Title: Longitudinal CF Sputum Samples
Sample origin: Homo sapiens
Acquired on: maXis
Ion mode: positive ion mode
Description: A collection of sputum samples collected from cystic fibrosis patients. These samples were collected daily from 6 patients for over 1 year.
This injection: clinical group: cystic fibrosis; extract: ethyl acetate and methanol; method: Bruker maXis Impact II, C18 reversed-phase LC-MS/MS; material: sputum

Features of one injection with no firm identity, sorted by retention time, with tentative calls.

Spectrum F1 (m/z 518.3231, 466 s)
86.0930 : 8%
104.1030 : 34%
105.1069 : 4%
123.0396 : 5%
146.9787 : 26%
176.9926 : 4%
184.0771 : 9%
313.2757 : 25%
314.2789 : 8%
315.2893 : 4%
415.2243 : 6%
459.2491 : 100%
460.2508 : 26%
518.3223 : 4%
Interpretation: A weak lead: LPC 16:0, C24H50NO7P, [M+Na]+. Estimated probability 0.50.
Peak assignments: 518.3223 = precursor | 459.2491 = C21H41NaO7P+ | 313.2757 = C22H35N+•

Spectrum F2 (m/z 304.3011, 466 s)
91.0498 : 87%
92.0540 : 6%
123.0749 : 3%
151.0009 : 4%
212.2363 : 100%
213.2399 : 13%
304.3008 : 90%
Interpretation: Composition C21H38N+; not identified further. A better scan would help confirm this.

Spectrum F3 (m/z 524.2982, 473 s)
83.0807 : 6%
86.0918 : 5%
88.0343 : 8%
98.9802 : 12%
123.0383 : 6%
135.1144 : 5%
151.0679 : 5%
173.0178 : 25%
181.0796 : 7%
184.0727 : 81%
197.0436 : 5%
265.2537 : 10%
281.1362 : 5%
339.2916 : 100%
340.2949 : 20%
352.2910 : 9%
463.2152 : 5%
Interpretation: Ion formula probably C24H47NO9P+. A better scan would help confirm this.

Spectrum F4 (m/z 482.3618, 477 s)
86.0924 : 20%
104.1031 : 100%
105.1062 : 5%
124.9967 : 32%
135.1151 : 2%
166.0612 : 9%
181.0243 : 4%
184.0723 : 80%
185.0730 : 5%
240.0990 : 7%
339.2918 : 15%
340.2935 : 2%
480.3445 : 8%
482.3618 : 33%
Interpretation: Composition C24H53NO6P+; not identified further. A better scan would help confirm this.

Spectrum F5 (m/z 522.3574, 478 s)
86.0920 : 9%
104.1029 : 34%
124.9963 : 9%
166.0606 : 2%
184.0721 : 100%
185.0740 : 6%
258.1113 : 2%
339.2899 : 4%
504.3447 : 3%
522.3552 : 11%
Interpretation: Composition C26H53NO7P+; not identified further. A better scan would help confirm this.

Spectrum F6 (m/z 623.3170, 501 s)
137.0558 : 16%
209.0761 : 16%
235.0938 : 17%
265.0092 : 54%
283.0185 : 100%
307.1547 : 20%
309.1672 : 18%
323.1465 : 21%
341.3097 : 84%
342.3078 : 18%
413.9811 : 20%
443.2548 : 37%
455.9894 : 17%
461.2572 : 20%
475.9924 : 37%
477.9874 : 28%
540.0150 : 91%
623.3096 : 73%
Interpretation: Ion C27H53NaO12P+, likely [M+Na]+ of C27H53O12P; structure open.

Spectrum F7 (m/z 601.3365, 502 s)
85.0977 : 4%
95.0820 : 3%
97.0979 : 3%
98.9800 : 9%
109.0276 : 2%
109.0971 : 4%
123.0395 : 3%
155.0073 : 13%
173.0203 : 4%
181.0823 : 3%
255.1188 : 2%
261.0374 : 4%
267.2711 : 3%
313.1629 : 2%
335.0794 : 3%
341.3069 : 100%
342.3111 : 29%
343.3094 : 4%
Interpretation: Ion formula probably C27H54O12P+. Another ion of the same compound would help confirm this.

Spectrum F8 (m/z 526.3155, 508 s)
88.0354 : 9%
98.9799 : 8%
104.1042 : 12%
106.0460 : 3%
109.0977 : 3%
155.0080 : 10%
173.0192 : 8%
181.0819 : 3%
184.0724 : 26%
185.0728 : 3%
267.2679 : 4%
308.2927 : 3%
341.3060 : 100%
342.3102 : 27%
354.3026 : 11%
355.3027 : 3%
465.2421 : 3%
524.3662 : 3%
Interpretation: Composition C24H49NO9P+; not identified further. Class: Glycerophospholipids. A better scan would help confirm this. Estimated probability 0.93.
Peak assignments: 341.3060 = C21H41O3+ | 184.0724 = C9H12O4+•

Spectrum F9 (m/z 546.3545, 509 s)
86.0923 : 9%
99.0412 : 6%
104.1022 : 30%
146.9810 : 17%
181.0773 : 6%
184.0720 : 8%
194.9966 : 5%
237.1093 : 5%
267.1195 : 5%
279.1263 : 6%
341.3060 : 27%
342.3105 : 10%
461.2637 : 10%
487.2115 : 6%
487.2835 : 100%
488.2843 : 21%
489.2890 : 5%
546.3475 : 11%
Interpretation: Composition C26H54NNaO7P+; not identified further.

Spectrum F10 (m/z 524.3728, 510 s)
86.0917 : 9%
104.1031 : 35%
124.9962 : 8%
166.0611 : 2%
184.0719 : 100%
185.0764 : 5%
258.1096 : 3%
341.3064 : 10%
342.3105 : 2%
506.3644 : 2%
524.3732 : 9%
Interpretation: Composition C26H55NO7P+; not identified further. A better scan would help confirm this.

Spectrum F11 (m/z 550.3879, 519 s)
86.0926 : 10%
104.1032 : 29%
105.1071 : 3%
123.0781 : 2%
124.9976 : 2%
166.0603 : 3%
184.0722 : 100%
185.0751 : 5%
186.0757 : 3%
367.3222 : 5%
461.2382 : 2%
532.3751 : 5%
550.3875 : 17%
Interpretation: Composition C28H57NO7P+; not identified further. Class: Glycerophospholipids. A better scan would help confirm this. Estimated probability 0.97.
Peak assignments: 550.3875 = precursor | 532.3751 = C28H55NO6P+ | 367.3222 = C23H43O3+ | 184.0722 = C9H12O4+•

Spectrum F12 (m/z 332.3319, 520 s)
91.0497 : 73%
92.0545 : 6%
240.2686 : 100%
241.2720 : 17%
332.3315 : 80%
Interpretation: [M]+ of C23H42N: Benzyl-dimethyl-tetradecylammonium, CCCCCCCCCCCCCC[N+](C)(C)Cc1ccccc1, or an isomer much like it. Class: Benzene and substituted derivatives. A better scan would help confirm this. Estimated probability 0.90.
Structure candidates for C23H42N [M]+, most likely first: 90% Benzyl-dimethyl-tetradecylammonium, CCCCCCCCCCCCCC[N+](C)(C)Cc1ccccc1 | 10% other
Peak assignments: 332.3315 = precursor | 240.2686 = C16H34N+

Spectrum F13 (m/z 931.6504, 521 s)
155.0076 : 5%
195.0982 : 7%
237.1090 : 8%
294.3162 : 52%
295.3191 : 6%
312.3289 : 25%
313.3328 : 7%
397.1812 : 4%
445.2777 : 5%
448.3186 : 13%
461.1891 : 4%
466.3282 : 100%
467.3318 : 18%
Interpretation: Ion formula probably C46H97N2O12P2+. Estimated probability 0.80.
Peak assignments: 466.3282 = C23H49NO6P+ | 448.3186 = C23H47NO5P+ | 294.3162 = C20H40N+ | 237.1090 = C8H17N2O6+ | 195.0982 = C6H15N2O5+

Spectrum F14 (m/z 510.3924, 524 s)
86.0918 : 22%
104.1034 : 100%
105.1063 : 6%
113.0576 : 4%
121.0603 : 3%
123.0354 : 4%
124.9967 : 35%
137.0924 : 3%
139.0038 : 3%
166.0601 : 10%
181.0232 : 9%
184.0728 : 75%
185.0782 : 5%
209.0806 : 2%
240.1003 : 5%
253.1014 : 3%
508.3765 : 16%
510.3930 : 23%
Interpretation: Composition C26H57NO6P+; not identified further. A better scan would help confirm this.

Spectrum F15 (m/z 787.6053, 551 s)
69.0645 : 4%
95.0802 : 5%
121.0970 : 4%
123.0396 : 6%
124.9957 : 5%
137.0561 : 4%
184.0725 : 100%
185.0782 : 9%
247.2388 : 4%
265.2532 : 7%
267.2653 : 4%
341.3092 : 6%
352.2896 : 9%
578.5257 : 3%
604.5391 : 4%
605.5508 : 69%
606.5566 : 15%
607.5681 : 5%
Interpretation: Composition C44H85NO8P+; not identified further. Class: Glycerophospholipids. The selected precursor is its M+1 isotope peak. Estimated probability 0.94.

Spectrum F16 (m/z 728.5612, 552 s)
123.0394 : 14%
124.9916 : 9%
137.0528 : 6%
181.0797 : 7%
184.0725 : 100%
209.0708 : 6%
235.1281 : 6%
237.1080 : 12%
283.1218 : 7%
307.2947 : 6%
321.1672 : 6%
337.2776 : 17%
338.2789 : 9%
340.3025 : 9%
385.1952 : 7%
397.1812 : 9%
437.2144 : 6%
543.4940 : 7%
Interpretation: Ion formula probably C41H79NO7P+. Estimated probability 0.73.
Peak assignments: 543.4940 = C40H63+ | 337.2776 = C24H35N+• | 184.0725 = C5H15NO4P+

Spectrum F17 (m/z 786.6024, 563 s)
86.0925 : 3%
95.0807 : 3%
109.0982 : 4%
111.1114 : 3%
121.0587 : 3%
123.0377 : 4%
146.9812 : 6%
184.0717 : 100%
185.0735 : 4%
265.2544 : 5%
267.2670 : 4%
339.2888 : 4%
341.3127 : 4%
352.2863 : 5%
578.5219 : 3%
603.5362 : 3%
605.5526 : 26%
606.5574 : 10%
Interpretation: Ion formula probably C44H85NO8P+. A better scan would help confirm this.

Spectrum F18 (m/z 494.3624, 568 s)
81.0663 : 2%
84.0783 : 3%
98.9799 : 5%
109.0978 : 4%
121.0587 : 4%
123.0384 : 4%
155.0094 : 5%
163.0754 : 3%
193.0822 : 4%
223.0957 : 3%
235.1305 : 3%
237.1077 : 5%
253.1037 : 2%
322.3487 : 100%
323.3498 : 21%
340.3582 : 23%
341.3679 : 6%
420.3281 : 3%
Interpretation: Ion formula probably C27H53KNO4+. Another ion of the same compound would help confirm this.

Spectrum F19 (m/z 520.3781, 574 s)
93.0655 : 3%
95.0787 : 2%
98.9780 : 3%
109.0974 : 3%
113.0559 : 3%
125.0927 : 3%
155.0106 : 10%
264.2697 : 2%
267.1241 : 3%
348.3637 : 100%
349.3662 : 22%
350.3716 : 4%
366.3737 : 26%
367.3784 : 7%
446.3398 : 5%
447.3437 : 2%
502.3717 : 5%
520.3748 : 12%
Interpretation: Probably LPE O-22:2, C27H54NO6P, as [M+H]+. Estimated probability 0.87.
Peak assignments: 520.3748 = precursor | 446.3398 = C24H49NO4P+ | 366.3737 = C24H48NO+ | 348.3637 = C24H46N+ | 155.0106 = C3H8O5P+

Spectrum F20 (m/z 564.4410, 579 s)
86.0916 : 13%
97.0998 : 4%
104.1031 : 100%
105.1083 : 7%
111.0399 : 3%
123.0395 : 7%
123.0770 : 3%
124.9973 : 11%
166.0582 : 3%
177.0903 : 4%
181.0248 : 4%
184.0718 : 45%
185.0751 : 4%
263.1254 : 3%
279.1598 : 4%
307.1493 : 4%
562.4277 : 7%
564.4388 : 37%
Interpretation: Composition C30H63NO6P+; not identified further. A better scan would help confirm this. Much of the strong signal is not assigned to this ion.

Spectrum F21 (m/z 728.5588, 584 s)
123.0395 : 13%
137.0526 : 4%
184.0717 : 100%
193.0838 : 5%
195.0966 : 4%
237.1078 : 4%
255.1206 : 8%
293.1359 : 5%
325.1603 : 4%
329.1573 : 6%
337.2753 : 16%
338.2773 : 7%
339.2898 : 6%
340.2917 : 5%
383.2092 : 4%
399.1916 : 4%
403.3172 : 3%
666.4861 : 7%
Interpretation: Composition C41H79NO7P+; not identified further. A better scan would help confirm this.

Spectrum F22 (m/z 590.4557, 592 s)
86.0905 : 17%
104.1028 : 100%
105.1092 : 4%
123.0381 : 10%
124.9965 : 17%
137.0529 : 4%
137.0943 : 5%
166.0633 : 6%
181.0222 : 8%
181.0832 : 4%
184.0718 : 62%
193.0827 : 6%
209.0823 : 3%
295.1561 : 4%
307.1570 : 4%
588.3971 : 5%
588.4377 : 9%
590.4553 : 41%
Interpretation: Composition C32H65NO6P+; not identified further. A better scan would help confirm this. Much of the strong signal is not assigned to this ion.

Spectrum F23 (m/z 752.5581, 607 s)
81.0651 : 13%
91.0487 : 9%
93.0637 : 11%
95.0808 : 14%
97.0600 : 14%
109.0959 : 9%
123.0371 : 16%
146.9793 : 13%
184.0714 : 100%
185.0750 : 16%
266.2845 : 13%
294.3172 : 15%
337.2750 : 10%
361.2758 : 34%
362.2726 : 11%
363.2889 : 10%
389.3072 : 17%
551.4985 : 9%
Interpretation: Composition C43H79NO7P+; not identified further. A better scan would help confirm this.

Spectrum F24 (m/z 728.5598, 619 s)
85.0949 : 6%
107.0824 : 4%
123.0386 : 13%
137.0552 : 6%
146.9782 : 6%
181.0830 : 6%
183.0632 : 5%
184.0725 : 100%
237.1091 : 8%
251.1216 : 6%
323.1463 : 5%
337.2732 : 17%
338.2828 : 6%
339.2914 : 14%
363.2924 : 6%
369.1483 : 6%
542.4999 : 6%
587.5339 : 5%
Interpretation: Ion formula probably C41H79NO7P+.
Peak assignments: 339.2914 = C24H37N+• | 338.2828 = C17H41NO3P+ | 337.2732 = C21H37O3+ | 184.0725 = C5H15NO4P+

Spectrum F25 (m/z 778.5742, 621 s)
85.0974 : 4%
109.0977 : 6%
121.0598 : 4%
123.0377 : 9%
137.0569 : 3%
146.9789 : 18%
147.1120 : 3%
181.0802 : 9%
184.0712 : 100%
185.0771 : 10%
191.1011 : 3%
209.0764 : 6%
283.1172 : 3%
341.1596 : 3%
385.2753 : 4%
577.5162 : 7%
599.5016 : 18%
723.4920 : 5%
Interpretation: Ion formula probably C45H81NO7P+. A better scan would help confirm this.
